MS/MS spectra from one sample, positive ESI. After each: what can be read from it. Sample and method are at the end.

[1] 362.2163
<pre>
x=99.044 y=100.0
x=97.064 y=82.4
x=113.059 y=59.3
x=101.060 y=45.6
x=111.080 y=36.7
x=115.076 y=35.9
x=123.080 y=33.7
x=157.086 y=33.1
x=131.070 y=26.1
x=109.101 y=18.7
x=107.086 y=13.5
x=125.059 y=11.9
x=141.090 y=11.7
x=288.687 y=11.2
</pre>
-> C17H32NO7+; most likely C17H28O7 as [M+NH4]+. No structure assigned. RT 6.5 min.
Fragment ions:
- 97.064 C6H9O+
- 99.044 C5H7O2+
- 101.060 C5H9O2+
- 107.086 C8H11+
- 109.101 C8H13+
- 111.080 C7H11O+
- 113.059 C6H9O2+
- 115.076 C6H11O2+
- 123.080 C8H11O+
- 125.059 C7H9O2+
- 131.070 C6H11O3+
- 141.090 C8H13O2+
- 157.086 C8H13O3+

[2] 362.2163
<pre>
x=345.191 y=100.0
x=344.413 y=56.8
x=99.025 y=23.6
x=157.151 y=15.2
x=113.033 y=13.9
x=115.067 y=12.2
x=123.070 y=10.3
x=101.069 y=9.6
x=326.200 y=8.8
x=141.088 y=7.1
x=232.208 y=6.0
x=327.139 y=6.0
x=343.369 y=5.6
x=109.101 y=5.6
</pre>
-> Ion formula C17H32NO7+; adduct and structure open. A better scan would help confirm this. RT 6.6 min.

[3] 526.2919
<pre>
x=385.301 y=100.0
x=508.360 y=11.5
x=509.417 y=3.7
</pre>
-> Ion formula C27H45NO7P+; adduct and structure open. Likely class: Glycerophospholipids. A better scan would help confirm this. RT 6.6 min.

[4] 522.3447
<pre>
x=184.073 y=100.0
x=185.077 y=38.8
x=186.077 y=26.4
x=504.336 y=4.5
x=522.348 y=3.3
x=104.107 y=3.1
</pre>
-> Tentatively the lipid LPC 18:2 (C26H50NO7P, [M+H]+). The selected precursor is its M+2 isotope peak. RT 6.7 min.

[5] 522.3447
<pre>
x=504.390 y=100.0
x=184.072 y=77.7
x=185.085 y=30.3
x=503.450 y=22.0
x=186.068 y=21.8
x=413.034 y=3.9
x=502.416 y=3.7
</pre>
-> Best ion formula, uncertain: C26H51NO7P+. The selected precursor is its M+2 isotope peak. RT 6.7 min.

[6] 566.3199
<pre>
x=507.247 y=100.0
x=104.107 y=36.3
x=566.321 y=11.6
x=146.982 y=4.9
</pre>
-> Probably LPC 20:4, C28H50NO7P, as [M+Na]+. RT 6.7 min.
Fragment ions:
- 104.107 C5H14NO+
- 146.982 C2H5NaO4P+
- 507.247 C25H41NaO7P+ (loss of C3H9N)
- 566.321 precursor

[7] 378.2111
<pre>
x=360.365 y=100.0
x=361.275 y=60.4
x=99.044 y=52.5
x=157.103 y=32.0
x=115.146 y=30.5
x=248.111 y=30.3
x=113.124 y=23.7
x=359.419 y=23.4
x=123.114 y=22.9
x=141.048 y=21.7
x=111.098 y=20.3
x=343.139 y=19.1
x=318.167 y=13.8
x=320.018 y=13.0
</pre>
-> Small ions: 99.044 C5H7O2+. RT 6.8 min.

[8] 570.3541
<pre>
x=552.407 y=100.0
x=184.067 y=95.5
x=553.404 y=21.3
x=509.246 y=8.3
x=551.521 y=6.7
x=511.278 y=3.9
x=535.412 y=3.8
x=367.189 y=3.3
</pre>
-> Ion formula C30H53NO7P+; adduct and structure open. A better scan would help confirm this. Some main peaks are unassigned, so the spectrum may be mixed. RT 6.8 min.

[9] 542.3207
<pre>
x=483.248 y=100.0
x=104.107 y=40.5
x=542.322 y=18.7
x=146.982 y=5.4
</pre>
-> C26H50NNaO7P+; most likely C26H50NO7P as [M+Na]+. No structure assigned. Likely class: Glycerophospholipids. RT 6.8 min.
Fragment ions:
- 104.107 C5H14NO+
- 146.982 C2H5NaO4P+
- 483.248 C23H41NaO7P+ (loss of C3H9N)
- 542.322 precursor

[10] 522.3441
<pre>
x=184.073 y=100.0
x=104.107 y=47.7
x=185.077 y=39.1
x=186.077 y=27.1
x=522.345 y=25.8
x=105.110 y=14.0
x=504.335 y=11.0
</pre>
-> Tentatively the lipid LPC 18:2 (C26H50NO7P, [M+H]+). The selected precursor is its M+2 isotope peak. RT 6.9 min.

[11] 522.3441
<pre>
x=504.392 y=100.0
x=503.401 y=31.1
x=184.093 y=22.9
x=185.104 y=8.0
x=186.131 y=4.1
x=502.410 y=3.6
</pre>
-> Best ion formula, uncertain: C26H51NO7P+. The selected precursor is its M+2 isotope peak. RT 6.9 min.

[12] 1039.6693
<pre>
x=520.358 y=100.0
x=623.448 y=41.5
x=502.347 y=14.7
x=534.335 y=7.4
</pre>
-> Best ion formula, uncertain: C52H101N2O14P2+. A better scan would help confirm this. Some main peaks are unassigned, so the spectrum may be mixed. RT 6.9 min.

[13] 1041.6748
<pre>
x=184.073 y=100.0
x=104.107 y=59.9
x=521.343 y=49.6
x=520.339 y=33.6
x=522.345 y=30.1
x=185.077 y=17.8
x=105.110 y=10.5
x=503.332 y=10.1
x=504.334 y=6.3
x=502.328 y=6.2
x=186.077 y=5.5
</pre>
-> Best ion formula, uncertain: C52H101N2O14P2+. The selected precursor is its M+2 isotope peak. RT 6.9 min.

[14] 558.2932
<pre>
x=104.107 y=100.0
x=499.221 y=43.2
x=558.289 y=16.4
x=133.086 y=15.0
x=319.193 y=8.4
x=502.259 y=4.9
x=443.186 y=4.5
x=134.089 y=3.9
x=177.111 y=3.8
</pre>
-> Tentatively the lipid LPC 18:2 (C26H50NO7P, [M+K]+). Another ion of the same compound would help confirm this. RT 7.0 min.
Fragment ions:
- 104.107 C5H14NO+
- 499.221 C23H41KO7P+ (loss of C3H9N)
- 558.289 precursor

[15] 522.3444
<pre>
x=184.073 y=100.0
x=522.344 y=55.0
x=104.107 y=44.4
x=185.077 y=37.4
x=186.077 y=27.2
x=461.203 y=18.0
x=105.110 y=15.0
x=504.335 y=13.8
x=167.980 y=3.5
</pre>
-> Tentatively the lipid LPC 18:2 (C26H50NO7P, [M+H]+). The selected precursor is its M+2 isotope peak. RT 7.0 min.

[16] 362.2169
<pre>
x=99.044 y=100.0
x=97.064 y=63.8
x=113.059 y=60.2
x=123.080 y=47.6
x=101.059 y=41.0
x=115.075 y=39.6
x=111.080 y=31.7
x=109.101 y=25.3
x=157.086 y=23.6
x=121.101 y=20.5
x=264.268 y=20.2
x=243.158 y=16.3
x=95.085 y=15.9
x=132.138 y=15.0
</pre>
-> C17H32NO7+; most likely C17H28O7 as [M+NH4]+. No structure assigned. RT 7.1 min.
Fragment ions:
- 95.085 C7H11+
- 97.064 C6H9O+
- 99.044 C5H7O2+
- 101.059 C5H9O2+
- 109.101 C8H13+
- 111.080 C7H11O+
- 113.059 C6H9O2+
- 115.075 C6H11O2+
- 121.101 C9H13+
- 123.080 C8H11O+
- 157.086 C8H13O3+
- 243.158 C13H23O4+ (loss of C4H9NO3)

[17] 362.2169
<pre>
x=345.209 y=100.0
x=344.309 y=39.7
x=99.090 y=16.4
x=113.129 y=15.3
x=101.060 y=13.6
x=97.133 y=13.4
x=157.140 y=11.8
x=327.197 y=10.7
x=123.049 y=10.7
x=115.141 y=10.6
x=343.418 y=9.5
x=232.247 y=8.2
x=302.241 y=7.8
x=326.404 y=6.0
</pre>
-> Ion formula C17H32NO7+; adduct and structure open. A better scan would help confirm this. RT 7.1 min.

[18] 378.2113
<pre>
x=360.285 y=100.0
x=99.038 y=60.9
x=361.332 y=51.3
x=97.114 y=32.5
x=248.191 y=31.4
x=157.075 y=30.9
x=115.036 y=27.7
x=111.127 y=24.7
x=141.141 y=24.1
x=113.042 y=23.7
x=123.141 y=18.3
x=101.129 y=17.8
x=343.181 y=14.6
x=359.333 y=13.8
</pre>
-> Best ion formula, uncertain: C17H32NO8+. A better scan would help confirm this. RT 7.1 min.

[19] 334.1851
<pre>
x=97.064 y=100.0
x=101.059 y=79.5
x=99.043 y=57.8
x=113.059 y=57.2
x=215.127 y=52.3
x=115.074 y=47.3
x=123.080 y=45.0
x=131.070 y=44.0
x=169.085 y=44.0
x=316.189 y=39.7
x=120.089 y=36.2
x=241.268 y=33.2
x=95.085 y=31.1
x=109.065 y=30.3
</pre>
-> C15H28NO7+; most likely C15H24O7 as [M+NH4]+. No structure assigned. A better scan would help confirm this. RT 7.1 min.
Fragment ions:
- 95.085 C7H11+
- 97.064 C6H9O+
- 99.043 C5H7O2+
- 101.059 C5H9O2+
- 109.065 C7H9O+
- 113.059 C6H9O2+
- 123.080 C8H11O+
- 131.070 C6H11O3+
- 169.085 C9H13O3+ (loss of C6H15NO4)
- 215.127 C11H19O4+ (loss of C4H9NO3)

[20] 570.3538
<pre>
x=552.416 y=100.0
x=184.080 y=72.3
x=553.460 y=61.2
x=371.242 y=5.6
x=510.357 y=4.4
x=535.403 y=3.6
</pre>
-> Ion formula C30H53NO7P+; adduct and structure open. A better scan would help confirm this. Some main peaks are unassigned, so the spectrum may be mixed. RT 7.2 min.

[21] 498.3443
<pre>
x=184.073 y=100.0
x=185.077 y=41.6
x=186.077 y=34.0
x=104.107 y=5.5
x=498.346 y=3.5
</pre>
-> Best ion formula, uncertain: C24H51NO7P+. The selected precursor is its M+2 isotope peak. RT 7.3 min.

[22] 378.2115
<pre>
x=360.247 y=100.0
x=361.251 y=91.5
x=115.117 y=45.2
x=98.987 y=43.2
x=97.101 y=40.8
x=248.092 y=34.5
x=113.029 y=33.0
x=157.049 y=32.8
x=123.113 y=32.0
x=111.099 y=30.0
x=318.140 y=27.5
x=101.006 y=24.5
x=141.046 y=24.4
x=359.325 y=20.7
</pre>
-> Small ions: 157.049 C7H9O4+, 97.101 C7H13+. RT 7.3 min.

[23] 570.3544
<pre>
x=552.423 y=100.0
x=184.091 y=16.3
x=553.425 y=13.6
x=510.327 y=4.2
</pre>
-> Ion formula C30H53NO7P+; adduct and structure open. A better scan would help confirm this. Some main peaks are unassigned, so the spectrum may be mixed. RT 7.3 min.

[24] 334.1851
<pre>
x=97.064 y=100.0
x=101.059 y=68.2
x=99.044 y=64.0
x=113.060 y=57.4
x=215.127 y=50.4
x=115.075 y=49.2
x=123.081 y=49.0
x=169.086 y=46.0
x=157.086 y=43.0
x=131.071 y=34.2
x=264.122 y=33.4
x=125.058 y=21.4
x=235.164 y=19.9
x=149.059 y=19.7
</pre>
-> Ion formula C15H28NO7+; adduct and structure open. A better scan would help confirm this. RT 7.4 min.
Fragment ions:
- 97.064 C6H9O+
- 99.044 C5H7O2+
- 101.059 C5H9O2+
- 113.060 C6H9O2+
- 115.075 C6H11O2+
- 123.081 C8H11O+
- 131.071 C6H11O3+
- 149.059 C9H9O2+ (loss of C6H19NO5)
- 157.086 C8H13O3+ (loss of C7H15NO4)
- 169.086 C9H13O3+ (loss of C6H15NO4)
- 215.127 C11H19O4+ (loss of C4H9NO3)
- 264.122 C14H18NO4+ (loss of CH10O3)

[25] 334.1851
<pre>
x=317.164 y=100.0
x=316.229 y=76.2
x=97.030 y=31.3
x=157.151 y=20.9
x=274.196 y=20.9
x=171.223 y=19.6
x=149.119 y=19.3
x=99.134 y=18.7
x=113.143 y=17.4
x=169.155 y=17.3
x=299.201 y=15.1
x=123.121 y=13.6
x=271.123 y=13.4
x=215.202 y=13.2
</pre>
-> Ion formula C15H28NO7+; adduct and structure open. A better scan would help confirm this. RT 7.4 min.

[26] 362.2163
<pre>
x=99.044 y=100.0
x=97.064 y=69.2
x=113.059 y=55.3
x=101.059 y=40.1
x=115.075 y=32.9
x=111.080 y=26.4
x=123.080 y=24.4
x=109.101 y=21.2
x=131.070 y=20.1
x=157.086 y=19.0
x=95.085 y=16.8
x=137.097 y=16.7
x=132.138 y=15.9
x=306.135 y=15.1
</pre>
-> C17H32NO7+; most likely C17H28O7 as [M+NH4]+. No structure assigned. RT 7.4 min.
Fragment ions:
- 95.085 C7H11+
- 97.064 C6H9O+
- 99.044 C5H7O2+
- 101.059 C5H9O2+
- 109.101 C8H13+
- 111.080 C7H11O+
- 113.059 C6H9O2+
- 115.075 C6H11O2+
- 123.080 C8H11O+
- 131.070 C6H11O3+
- 137.097 C9H13O+
- 157.086 C8H13O3+

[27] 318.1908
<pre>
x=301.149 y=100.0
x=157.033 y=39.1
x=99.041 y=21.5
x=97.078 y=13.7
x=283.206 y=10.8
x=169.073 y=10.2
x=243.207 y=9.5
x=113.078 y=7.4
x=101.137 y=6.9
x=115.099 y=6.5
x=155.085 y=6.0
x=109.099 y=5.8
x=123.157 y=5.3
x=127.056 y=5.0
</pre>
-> Ion formula C15H28NO6+; adduct and structure open. A better scan would help confirm this. Some main peaks are unassigned, so the spectrum may be mixed. RT 7.4 min.

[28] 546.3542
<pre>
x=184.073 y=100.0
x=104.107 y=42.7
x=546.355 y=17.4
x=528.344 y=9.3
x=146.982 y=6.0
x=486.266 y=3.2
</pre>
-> Probably LPC 20:3, C28H52NO7P, as [M+H]+. RT 7.5 min.
Fragment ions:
- 104.107 C5H14NO+
- 184.073 C5H15NO4P+
- 528.344 C28H51NO6P+ (loss of H2O)
- 546.355 precursor

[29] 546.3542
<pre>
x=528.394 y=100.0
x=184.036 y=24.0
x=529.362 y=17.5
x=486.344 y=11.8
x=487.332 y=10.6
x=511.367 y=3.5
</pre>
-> Ion formula C28H53NO7P+; adduct and structure open. A better scan would help confirm this. Some main peaks are unassigned, so the spectrum may be mixed. RT 7.5 min.

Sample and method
Species: Homo sapiens
Mass spectrometer: LTQ Velos ETD
Method: LC-MS/MS lipidomics positive mode
Clinical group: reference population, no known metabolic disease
Material: blood plasma
Data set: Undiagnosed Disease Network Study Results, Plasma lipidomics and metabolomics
